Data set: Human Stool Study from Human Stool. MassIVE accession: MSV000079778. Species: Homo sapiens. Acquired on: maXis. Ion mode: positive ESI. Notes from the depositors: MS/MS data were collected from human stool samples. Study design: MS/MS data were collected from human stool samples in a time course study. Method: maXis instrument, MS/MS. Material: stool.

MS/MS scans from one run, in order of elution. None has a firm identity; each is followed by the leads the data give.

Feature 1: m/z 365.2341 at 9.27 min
99.0821[10] 139.0415[11] 151.0392[14](C8H7O3+) 155.0361[15] 163.0778[17] 171.0795[10] 205.0876[74](C12H13O3+) 206.0909[9]
207.1032[11](C12H15O3+) 209.0824[11](C11H13O4+) 211.0968[40](C11H15O4+) 217.0875[21] 223.0976[100](C12H15O4+) 235.0980[28](C13H15O4+) 273.1499[12] 279.1598[10](C16H23O4+ loss of C5H10O)
291.1619[14](C17H23O4+ loss of C4H10O) 347.2262[11]
Interpretation: C21H33O5+; most likely C21H32O5 as [M+H]+. No structure assigned.
Possible structures for C21H32O5 [M+H]+ (probability): CC(C)=CCC1=C(O)C(O)(CCC(C)C)C(=O)C(C(=O)CC(C)C)=C1O, p=28%; CC(C)=CCC(O)C1(O)C(O)=C(C(=O)CC(C)C)C(=O)C1CC=C(C)C, p=18%; CCC(C)C(=O)C1C(=O)C(CC=C(C)C)C(O)C(O)(CC=C(C)C)C1=O, p=4%; not listed, p=50%

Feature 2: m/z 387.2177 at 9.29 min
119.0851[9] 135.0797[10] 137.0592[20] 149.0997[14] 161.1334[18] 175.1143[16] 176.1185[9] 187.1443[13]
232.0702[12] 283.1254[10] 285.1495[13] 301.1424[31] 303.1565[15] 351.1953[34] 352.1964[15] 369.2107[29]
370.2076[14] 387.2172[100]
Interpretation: Tentative composition C23H31O5+. This scan alone may not settle the call.

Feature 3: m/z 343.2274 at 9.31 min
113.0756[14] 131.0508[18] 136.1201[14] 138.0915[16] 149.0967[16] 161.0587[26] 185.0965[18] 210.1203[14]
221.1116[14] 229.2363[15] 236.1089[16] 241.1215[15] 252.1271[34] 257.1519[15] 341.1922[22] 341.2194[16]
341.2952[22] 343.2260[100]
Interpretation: Tentative composition C22H31O3+. This scan alone may not settle the call. Some main peaks are unassigned, so the spectrum may be mixed.

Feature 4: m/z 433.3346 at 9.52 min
121.1020[22](C9H13+) 133.0994[15] 161.1329[28](C12H17+) 187.1548[14] 199.1501[15](C15H19+) 213.1644[19](C16H21+) 215.1839[18] 227.1804[18](C17H23+)
241.2015[13] 243.2175[13] 253.1928[17] 255.2126[76](C19H27+) 273.2226[28](C19H29O+) 274.2266[13] 397.3116[100](C27H41O2+ loss of 2 H2O) 398.3183[31](C27H42O2+•)
415.3224[20](C27H43O3+ loss of H2O) 431.2628[13]
Interpretation: [M+H-H2O]+ of C27H46O5; probably trihydroxycholestanoic acid, CC(CCCC(C)C1CCC2C3C(O)CC4CC(O)CCC4(C)C3CC(O)C12C)C(=O)O or a near isomer.
Possible structures (probability): trihydroxycholestanoic acid, CC(CCCC(C)C1CCC2C3C(O)CC4CC(O)CCC4(C)C3CC(O)C12C)C(=O)O as [M+H-H2O]+, p=13%; 3beta,7alpha-Dihydroxy-5-cholestenoate, CC(CCCC(C)C1CCC2C3C(O)C=C4CC(O)CCC4(C)C3CCC12C)C(=O)O as [M+H]+, p=4%; 3beta,4beta-dihydroxycholest-5-en-26-oate, CC(CCCC(C)C1CCC2C3CC=C4C(O)C(O)CCC4(C)C3CCC12C)C(=O)O as [M+H]+, p=4%; not listed, p=79%

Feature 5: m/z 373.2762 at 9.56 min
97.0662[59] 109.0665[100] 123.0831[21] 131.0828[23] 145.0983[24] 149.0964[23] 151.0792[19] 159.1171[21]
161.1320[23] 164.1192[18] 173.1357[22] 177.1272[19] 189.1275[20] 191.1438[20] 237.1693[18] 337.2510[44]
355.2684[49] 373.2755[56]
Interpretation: Tentative composition C24H37O3+. This scan alone may not settle the call. Some main peaks are unassigned, so the spectrum may be mixed.

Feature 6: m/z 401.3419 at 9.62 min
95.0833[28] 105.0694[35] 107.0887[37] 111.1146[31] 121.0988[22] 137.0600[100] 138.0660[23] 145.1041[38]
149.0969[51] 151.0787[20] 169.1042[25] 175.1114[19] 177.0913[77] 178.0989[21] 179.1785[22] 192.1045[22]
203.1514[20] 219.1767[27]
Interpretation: Tentative composition C27H45O2+. This scan alone may not settle the call.

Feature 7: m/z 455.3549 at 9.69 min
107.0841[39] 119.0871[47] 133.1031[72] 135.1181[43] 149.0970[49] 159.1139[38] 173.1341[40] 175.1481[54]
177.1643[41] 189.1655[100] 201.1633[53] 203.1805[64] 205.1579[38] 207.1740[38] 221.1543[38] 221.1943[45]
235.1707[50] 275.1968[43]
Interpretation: C30H47O3+; most likely C30H46O3 as [M+H]+. No structure assigned.

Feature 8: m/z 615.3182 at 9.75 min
81.9744[9] 155.0706[18](C8H11O3+) 202.0868[45](C12H12NO2+) 293.2067[19](C13H29N2O5+) 295.1075[10] 311.1360[19] 315.1673[47] 316.1776[21](C15H26NO6+)
317.2107[53] 318.2122[14] 320.2590[100] 321.2443[52](C20H33O3+) 327.1699[21] 337.2031[11] 374.2119[10] 500.2314[13]
612.3940[12] 613.3608[10]
Interpretation: Tentative composition C33H44N4NaO6+. This scan alone may not settle the call.

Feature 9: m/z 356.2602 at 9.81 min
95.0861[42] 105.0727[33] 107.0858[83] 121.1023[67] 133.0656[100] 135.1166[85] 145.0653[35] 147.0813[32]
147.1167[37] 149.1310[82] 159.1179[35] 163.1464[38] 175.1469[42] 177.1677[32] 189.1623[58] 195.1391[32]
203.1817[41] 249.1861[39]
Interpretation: Tentative composition C23H34NO2+. This scan alone may not settle the call.

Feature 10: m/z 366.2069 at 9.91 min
139.0383[20] 145.0276[23](C7H6NaO2+) 147.1193[17] 155.0295[16] 163.0764[23](C10H11O2+) 165.0949[16] 175.0417[17] 177.0540[19](C8H10NaO3+)
197.0728[18] 205.0881[83](C12H13O3+) 211.0995[32](C14H13NO+•) 217.0875[17](C13H13O3+) 223.0967[100](C13H14NNaO+•) 224.1006[36] 235.1028[41] 263.1573[19]
291.1589[25](C18H22NNaO+•) 327.2343[28]
Interpretation: Tentatively Piperolein B, O=C(CCCCCCC=Cc1ccc2c(c1)OCO2)N1CCCCC1 (C21H29NO3, [M+Na]+). Another ion of the same compound would help confirm this.

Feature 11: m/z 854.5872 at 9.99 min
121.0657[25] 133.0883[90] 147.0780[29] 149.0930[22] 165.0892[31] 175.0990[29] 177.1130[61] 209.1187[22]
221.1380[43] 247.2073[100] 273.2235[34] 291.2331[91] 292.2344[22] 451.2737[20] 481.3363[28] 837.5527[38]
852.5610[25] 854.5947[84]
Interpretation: Small ions: 121.0657 C8H9O+. No formula scored well. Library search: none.

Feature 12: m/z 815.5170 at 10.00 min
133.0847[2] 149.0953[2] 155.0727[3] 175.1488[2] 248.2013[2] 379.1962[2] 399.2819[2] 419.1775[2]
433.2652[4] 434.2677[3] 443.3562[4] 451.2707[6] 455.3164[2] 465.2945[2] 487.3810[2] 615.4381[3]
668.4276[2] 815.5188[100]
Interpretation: No formula scored well. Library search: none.

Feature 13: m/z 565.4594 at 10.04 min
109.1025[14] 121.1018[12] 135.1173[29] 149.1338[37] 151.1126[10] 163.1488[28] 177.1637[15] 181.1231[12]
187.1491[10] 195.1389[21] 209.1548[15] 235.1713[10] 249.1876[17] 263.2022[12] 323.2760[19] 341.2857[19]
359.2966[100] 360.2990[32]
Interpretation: Small ions: 163.1488 C12H19+, 151.1126 C10H15O+, 149.1338 C11H17+, 135.1173 C10H15+, 121.1018 C9H13+, 109.1025 C8H13+. Tentative formulas, best first: C33H61N2O5+ 0.18. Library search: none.

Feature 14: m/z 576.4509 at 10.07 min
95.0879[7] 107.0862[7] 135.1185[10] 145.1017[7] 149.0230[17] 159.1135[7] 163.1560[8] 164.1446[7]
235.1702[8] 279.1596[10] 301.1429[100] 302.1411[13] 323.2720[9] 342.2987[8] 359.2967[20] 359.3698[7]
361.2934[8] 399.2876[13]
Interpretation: Small ions: 164.1446 C11H18N+, 163.1560 C6H19N4O+, 145.1017 C11H13+, 135.1185 C10H15+, 107.0862 C8H11+. No formula scored well. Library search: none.

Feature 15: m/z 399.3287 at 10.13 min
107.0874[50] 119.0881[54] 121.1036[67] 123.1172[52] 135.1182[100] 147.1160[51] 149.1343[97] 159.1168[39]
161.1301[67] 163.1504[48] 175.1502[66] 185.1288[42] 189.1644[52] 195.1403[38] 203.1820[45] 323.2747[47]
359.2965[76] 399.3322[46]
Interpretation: Tentative composition C27H43O2+. This scan alone may not settle the call.

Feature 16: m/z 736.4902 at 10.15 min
103.0397[71](C4H7O3+) 131.0722[27] 133.0867[36](C6H13O3+) 147.0662[30](C6H11O4+) 149.0951[15] 163.1006[20](C10H13NO+•) 165.0898[33] 175.0974[22](C8H15O4+)
177.1106[16] 191.0954[19](C11H13NO2+•) 207.1217[17] 235.1186[25](C10H19O6+) 247.2063[88](C17H27O+) 291.2336[100](C19H31O2+) 292.2362[17] 319.2267[31](C20H31O3+)
335.2603[20](C21H35O3+) 736.4907[58](precursor)
Interpretation: Tentative composition C37H70NO13+.

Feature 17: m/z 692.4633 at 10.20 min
103.0394[90](C4H7O3+) 131.0708[21](C6H11O3+) 133.0884[46](C9H11N+•) 147.0651[27](C6H11O4+) 147.0788[23] 163.0993[30](C10H13NO+•) 165.0909[26](C10H13O2+) 175.0967[52](C8H15O4+)
177.1071[24] 191.0890[38] 193.1319[21] 235.1206[37](C13H17NO3+•) 247.2058[100](C17H27O+) 291.2307[86] 357.2059[22](C22H29O4+) 373.1946[24](C29H25+)
387.2164[26] 692.4650[41](precursor)
Interpretation: Tentative composition C35H66NO12+.

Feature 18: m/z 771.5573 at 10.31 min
95.0872[9] 155.0719[8](C8H11O3+) 161.1385[8] 189.1660[14] 261.1849[7] 269.1521[6](C16H22NaO2+) 279.2397[8] 293.1942[8]
319.2205[7] 397.2734[100] 398.2765[41] 398.3195[10] 410.3495[7] 455.3549[9](C30H47O3+) 456.3476[8] 471.3480[10]
590.4401[8] 608.4401[9]
Interpretation: Tentative composition C48H76NaO6+. Another ion of the same compound would help confirm this.

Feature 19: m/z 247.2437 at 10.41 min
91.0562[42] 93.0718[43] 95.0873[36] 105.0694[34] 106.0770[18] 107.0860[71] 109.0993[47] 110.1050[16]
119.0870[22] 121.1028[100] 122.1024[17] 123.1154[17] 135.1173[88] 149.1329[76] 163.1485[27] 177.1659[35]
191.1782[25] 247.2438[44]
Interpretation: Ion formula C18H31+; adduct and structure open. Another ion of the same compound would help confirm this. Some main peaks are unassigned, so the spectrum may be mixed.

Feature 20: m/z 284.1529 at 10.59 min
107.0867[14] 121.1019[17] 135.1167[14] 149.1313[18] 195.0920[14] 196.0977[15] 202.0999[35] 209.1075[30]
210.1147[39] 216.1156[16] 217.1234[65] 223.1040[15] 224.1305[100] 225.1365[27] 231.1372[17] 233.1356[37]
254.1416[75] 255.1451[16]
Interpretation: Losses from the precursor: CH2O to 254.1416, C2H4O2 to 224.1305. Small ions: 135.1167 C10H15+, 121.1019 C9H13+, 107.0867 C8H11+. No formula scored well. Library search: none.

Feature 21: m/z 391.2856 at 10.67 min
109.0655[6](C7H9O+) 121.0634[7] 137.0603[100](C8H9O2+) 138.0633[8] 149.1313[3] 151.0734[4] 161.0934[3] 163.0744[19]
165.0916[10](C10H13O2+) 173.0953[2] 175.0768[2] 177.0916[56](C11H13O2+) 178.0937[7] 191.1075[19](C12H15O2+) 192.1103[4] 205.1227[3]
217.1236[3] 373.2699[4]
Interpretation: C24H39O4+; most likely C24H38O4 as [M+H]+. No structure assigned.
Possible structures for C24H38O4 [M+H]+ (probability): Cc1cc(O)cc2c1OC(C)(CCCC(C)CCCC(C)CCC(=O)O)CC2 (in silico), p=10%; not listed, p=90%

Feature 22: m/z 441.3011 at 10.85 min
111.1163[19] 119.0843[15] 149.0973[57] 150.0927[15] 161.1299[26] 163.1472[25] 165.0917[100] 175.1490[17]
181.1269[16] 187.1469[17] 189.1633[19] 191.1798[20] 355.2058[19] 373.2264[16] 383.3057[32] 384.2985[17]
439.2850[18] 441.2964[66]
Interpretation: Small ions: 150.0927 C9H12NO+, 149.0973 C10H13O+, 111.1163 C8H15+. No formula scored well. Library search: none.

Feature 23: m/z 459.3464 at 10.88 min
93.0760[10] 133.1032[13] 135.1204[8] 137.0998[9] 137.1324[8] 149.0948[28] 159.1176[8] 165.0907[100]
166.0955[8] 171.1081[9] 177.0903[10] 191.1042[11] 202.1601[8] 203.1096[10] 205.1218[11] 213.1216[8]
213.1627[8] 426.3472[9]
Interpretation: Small ions: 159.1176 C12H15+, 137.1324 C10H17+. No formula scored well. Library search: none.

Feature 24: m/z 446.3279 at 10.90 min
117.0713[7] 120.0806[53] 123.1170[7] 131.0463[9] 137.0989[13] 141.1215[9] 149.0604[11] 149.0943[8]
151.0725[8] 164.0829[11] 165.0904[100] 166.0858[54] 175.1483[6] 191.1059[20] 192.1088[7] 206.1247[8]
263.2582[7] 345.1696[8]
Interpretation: Tentative composition C27H44NO4+. This scan alone may not settle the call.

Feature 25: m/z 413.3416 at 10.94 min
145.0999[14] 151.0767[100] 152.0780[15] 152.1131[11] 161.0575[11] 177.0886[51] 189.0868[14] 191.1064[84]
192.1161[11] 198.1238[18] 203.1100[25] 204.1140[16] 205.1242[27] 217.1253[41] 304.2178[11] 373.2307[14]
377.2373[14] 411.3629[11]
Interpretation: Tentative formulas, best first: C23H45N2O4+ 0.16. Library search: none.
